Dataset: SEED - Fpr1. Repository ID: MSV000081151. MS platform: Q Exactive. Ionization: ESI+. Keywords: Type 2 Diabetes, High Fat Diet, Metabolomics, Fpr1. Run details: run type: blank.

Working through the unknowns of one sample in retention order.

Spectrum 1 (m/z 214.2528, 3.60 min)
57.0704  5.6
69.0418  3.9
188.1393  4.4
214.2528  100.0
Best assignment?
The ion is C14H32N+.

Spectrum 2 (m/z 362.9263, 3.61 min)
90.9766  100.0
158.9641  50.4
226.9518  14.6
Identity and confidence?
Likely salt cluster ion: C5H5O10Na6+.

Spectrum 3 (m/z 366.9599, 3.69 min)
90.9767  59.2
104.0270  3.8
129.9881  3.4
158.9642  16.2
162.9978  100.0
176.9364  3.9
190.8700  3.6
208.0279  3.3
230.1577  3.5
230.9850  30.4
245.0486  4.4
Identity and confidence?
Reads as inorganic or metal-containing ion.
